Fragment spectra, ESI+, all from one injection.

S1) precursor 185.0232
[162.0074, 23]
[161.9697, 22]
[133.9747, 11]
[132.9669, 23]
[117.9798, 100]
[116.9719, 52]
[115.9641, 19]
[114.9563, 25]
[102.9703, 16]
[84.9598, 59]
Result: Reads as inorganic or metal-containing ion. Estimated probability 0.80. Retention time: 428 s.

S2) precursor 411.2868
[411.2864, 100] precursor
[344.7606, 2]
[340.7111, 2]
[309.8112, 2]
[259.1663, 25] C15H24NaO2+
[69.0036, 2]
[52.9126, 2]
Result: Tentative composition C25H40NaO3+. Estimated probability 0.51. Retention time: 433 s.

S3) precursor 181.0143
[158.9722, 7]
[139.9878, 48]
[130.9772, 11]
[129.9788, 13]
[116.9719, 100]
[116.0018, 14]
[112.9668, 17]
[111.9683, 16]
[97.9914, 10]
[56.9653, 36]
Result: Reads as inorganic or metal-containing ion. Estimated probability 0.80. Retention time: 425 s.

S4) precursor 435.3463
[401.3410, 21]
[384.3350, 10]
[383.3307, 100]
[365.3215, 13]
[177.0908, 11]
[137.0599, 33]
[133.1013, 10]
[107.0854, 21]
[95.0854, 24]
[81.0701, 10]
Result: Composition C27H47O4+; not identified further. Retention time: 426 s.

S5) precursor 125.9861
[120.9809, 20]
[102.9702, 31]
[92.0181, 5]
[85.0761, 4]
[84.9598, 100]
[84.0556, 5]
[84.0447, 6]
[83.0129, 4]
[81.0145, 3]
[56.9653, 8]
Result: Reads as calcium adduct ion (CaC3H4NO2+). Estimated probability 0.65. Retention time: 428 s.

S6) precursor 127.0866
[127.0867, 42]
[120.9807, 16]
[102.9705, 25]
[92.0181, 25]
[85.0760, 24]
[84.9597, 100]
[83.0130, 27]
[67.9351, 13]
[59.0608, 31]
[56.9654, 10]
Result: C6H11N2O+; most likely C6H10N2O as [M+H]+. No structure assigned. Some main peaks are unassigned, so the spectrum may be mixed. Retention time: 434 s.

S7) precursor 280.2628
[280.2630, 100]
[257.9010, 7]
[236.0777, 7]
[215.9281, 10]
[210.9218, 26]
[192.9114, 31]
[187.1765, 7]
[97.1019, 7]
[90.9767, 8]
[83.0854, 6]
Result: Tentative composition C18H34NO+. This scan alone may not settle the call. Retention time: 431 s.

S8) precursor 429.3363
[429.3358, 100] precursor
[411.3238, 5]
[306.8535, 3]
[299.2013, 3] C20H27O2+
[292.2383, 4]
[289.2159, 30] C19H29O2+
[289.1851, 3]
[149.0962, 5] C10H13O+
[107.0855, 4] C8H11+
[71.0860, 4] C5H11+
Result: Tentatively Nandrolone decanoate, CCCCCCCCCC(=O)OC1CCC2C3CCC4=CC(=O)CCC4C3CCC12C (C28H44O3, [M+H]+). Likely class: Steroids and steroid derivatives. Estimated probability 0.59. Retention time: 438 s.
Possible structures for C28H44O3 [M+H]+ (probability): Nandrolone decanoate, CCCCCCCCCC(=O)OC1CCC2C3CCC4=CC(=O)CCC4C3CCC12C 59%; CCCCCCCCC(=O)OC1CCC2C3C(C)CC4=CC(=O)CCC4C3CCC12C 5%; other 36%

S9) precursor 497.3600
[497.3622, 23] precursor
[457.3585, 4]
[456.3532, 67]
[455.3496, 100] C28H48NaO3+
[345.2414, 3]
[315.0335, 3]
[288.9253, 2]
[225.8685, 2]
[151.0753, 2]
[125.1466, 2]
Result: Tentative composition C30H50NaO4+. This scan alone may not settle the call. Estimated probability 0.84. Retention time: 436 s.

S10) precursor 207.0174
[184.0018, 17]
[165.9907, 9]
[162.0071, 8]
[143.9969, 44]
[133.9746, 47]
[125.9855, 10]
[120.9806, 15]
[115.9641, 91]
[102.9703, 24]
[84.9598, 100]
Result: Reads as inorganic or metal-containing ion. Estimated probability 0.80. Retention time: 430 s.

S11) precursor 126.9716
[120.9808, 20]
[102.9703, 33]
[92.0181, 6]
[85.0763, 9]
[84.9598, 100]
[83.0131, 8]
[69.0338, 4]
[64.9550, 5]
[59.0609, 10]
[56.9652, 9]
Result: Reads as inorganic or metal-containing ion. Estimated probability 0.80. Retention time: 435 s.

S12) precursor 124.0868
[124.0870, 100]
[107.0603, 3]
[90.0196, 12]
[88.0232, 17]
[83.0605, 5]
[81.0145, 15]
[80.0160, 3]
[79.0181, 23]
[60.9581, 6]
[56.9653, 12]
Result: Tentative composition C6H10N3+. Retention time: 434 s.

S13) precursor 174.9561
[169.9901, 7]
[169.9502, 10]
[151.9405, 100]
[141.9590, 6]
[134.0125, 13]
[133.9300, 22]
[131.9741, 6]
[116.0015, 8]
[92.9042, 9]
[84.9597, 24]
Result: Reads as inorganic or metal-containing ion. Estimated probability 0.80. Retention time: 426 s.

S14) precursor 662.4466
[647.1622, 9]
[501.2645, 28]
[291.2322, 16] C19H31O2+
[247.2044, 11]
[133.0855, 17] C6H13O3+
[128.9769, 8]
[89.0596, 37] C4H9O2+
[85.1012, 7] C6H13+
[73.0288, 100] C3H5O2+
[71.0857, 14] C5H11+
Result: C34H64NO11+; most likely C34H60O11 as [M+NH4]+. No structure assigned. Likely class: Benzene and substituted derivatives. Estimated probability 0.88. Retention time: 430 s.
Possible structures for C34H60O11 [M+NH4]+ (probability): CCCCCCCCCc1ccc(OCCOCCOCCOCCOCCOCCOCCOCCOCCOC=O)cc1 (in silico) 14%; CCCCCCCCCc1ccc(OCCOCCOCCOCCOCCOCCOCCOCCOCCC(=O)O)cc1 13%; CCCCCCCCCc1ccc(OCCOCCOCCOCCOCCOCCOCCOCCOCC(=O)OC)cc1 5%; other 68%

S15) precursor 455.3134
[455.3126, 100] precursor
[452.9473, 2]
[355.2612, 18] C22H36NaO2+
[332.6828, 3]
[321.2769, 2] C19H38NaO2+
[176.0853, 2]
[121.1009, 3] C9H13+
[109.1015, 3] C8H13+
[95.0852, 3] C7H11+
[91.1284, 2]
Result: C27H44NaO4+; most likely C27H44O4 as [M+Na]+. No structure assigned. This scan alone may not settle the call. Estimated probability 0.80. Retention time: 428 s.

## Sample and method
Sample origin: Rattus norvegicus
Acquired on: maXis
Study design: Fecal metabolomics of male F344 rats fed a control diet or a prebiotic Test diet, sampled at postnatal days 70 and 91. Some rats were exposed to inescapable tail shock stress before the second sampling. The study asks whether diet and stress change the fecal metabolome.
Sample: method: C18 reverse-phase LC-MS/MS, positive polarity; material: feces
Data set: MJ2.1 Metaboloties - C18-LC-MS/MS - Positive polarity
Keywords: MJ2.1 metabolites
